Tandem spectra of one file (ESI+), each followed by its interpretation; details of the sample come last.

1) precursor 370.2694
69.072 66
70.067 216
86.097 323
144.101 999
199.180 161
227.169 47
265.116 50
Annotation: Low-mass fragments fit 86.097 C5H12N+. Commonly read as 86.097 (leucine or isoleucine immonium), though other structures fit. Formula candidates: C19H36N3O4+ (score 0.11, explains 43%). Observed at 886 s.

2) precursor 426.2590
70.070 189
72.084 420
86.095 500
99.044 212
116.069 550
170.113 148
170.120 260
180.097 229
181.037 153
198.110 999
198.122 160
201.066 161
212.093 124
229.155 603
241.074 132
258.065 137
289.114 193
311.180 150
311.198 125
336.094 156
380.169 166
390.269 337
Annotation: Ion formula probably C21H36N3O6+. Observed at 892 s.

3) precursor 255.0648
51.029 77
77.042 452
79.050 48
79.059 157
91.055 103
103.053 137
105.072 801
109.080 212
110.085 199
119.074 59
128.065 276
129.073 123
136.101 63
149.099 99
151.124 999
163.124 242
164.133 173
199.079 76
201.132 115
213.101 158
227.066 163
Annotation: Low-mass fragments fit 91.055 C7H7+. Observed at 888 s.

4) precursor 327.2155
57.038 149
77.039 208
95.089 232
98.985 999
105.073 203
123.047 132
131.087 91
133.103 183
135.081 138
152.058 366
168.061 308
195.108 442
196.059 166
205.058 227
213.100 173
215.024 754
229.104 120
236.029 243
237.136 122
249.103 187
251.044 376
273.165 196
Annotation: Low-mass fragments fit 135.081 C9H11O+, 77.039 C6H5+. Observed at 890 s.

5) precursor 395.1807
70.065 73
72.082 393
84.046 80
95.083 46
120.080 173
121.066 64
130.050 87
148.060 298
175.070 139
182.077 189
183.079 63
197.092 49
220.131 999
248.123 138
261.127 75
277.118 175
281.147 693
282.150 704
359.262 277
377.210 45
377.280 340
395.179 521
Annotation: Low-mass fragments fit 130.050 C5H8NO3+, 121.066 C8H9O+, 70.065 C4H8N+. Observed at 893 s.

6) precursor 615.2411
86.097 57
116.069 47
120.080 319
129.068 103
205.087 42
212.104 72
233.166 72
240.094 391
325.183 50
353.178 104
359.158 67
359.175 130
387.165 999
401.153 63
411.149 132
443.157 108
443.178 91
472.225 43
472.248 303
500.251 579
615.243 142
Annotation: Low-mass fragments fit 86.097 C5H12N+. Formula candidates: C31H34F3N4O6+ (score 0.22, explains 96%). Observed at 882 s.

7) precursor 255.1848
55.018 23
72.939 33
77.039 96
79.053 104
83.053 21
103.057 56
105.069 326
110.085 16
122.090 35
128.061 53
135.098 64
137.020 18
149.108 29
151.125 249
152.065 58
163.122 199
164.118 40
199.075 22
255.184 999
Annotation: Low-mass fragments fit 105.069 C8H9+, 77.039 C6H5+, 55.018 C3H3O+. Observed at 890 s.

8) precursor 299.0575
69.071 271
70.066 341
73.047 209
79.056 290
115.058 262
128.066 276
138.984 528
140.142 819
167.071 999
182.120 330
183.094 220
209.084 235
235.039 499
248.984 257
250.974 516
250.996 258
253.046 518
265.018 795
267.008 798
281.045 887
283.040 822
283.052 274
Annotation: Low-mass fragments fit 70.066 C4H8N+, 69.071 C5H9+. Commonly read as 70.066 (proline immonium), though other structures fit. Observed at 889 s.

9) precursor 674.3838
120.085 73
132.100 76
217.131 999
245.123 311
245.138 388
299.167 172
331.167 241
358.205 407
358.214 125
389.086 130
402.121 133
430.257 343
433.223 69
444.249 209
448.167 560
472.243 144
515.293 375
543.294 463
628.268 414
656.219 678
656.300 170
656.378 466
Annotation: Losses from the precursor: H2O to 656.378. Observed at 883 s.

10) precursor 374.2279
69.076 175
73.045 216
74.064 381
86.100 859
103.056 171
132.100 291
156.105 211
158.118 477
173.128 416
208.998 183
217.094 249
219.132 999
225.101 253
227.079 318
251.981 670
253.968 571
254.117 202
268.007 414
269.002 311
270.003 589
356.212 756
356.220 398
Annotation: Losses from the precursor: H2O to 356.220. Observed at 889 s.

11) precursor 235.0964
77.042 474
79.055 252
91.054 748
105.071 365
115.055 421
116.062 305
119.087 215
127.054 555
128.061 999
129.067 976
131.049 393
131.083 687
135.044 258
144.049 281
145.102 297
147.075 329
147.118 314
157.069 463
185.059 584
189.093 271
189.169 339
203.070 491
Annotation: The ion is C13H15O4+. A better scan would help confirm this. Observed at 889 s.

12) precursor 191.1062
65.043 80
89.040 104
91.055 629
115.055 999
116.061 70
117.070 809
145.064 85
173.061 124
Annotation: C12H15O2+; most likely C12H14O2 as [M+H]+. No structure assigned. Observed at 889 s.
Structure candidates for C12H14O2 [M+H]+, most likely first: 26% [(E)-3-phenylprop-2-enyl] propanoate, CCC(=O)OCC=Cc1ccccc1 | 74% not listed
Peak assignments: m/z 145.064 C10H9O+ | m/z 117.070 C9H9+ | m/z 115.055 C9H7+ | m/z 91.055 C7H7+

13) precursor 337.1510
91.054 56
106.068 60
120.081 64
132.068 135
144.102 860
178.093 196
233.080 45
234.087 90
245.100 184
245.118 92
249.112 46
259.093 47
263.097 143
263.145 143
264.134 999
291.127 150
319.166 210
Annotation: Low-mass fragments fit 120.081 C8H10N+, 91.054 C7H7+. Observed at 884 s.

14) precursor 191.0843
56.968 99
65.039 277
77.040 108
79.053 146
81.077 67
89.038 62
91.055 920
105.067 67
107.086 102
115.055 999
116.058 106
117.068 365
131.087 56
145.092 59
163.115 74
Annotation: Low-mass fragments fit 115.055 C9H7+, 107.086 C8H11+, 91.055 C7H7+, 89.038 C7H5+, 65.039 C5H5+. Commonly read as 91.055 (benzyl or tropylium), though other structures fit. Observed at 887 s.

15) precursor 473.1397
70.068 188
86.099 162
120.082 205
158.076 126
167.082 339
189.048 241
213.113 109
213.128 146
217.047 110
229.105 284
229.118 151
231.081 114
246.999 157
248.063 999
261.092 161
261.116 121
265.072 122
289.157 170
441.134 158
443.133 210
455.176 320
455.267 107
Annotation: Losses from the precursor: CH2O to 443.133. Low-mass fragments fit 120.082 C8H10N+. Commonly read as 120.082 (phenylalanine immonium), though other structures fit. Observed at 887 s.

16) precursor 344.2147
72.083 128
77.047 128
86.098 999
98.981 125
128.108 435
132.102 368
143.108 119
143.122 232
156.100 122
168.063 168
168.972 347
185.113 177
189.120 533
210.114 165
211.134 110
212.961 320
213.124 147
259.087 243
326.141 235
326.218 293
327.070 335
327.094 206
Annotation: Low-mass fragments fit 143.108 C8H15O2+, 128.108 C7H14NO+. Observed at 886 s.

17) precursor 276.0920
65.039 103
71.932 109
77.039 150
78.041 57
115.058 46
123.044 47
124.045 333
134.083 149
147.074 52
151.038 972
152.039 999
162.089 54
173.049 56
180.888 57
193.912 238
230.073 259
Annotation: Low-mass fragments fit 65.039 C5H5+. Observed at 887 s.

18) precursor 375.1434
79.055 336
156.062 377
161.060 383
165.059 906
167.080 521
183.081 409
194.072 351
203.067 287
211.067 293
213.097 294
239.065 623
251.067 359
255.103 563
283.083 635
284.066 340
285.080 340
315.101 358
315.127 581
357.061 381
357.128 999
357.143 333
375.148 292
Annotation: Ion formula probably C20H23O7+. A better scan would help confirm this. Observed at 894 s.

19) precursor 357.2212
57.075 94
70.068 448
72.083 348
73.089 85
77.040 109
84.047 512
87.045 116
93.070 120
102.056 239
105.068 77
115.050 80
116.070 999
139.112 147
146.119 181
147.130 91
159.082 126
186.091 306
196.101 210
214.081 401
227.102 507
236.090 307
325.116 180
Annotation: Ion formula probably C17H30N3O5+. What was isolated is the M+1 isotope of that ion. Observed at 895 s.

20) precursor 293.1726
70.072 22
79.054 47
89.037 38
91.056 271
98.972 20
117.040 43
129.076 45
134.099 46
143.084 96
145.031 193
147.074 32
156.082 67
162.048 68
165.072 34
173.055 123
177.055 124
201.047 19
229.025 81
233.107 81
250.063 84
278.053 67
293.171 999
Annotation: The ion is C15H26NaO4+. This ion alone may not settle the call. Observed at 891 s.

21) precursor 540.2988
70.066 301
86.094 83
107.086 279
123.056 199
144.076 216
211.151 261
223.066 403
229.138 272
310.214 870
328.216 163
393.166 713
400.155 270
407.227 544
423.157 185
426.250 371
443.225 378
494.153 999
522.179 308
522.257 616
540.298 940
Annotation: Low-mass fragments fit 144.076 C5H10N3O2+, 107.086 C8H11+, 70.066 C4H8N+. Commonly read as 70.066 (proline immonium), though other structures fit. Observed at 887 s.

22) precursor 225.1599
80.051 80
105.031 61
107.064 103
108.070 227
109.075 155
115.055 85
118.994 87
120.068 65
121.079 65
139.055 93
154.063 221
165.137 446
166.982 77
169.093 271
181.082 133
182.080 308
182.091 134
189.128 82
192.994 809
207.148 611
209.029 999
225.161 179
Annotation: Low-mass fragments fit 109.075 C6H9N2+, 80.051 C5H6N+. Observed at 888 s.

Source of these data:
Source given for the study: vinegar
Acquired on: Agilent 5977B,  TripleTOF5600
Run details: material: commercial vinegar
Dataset: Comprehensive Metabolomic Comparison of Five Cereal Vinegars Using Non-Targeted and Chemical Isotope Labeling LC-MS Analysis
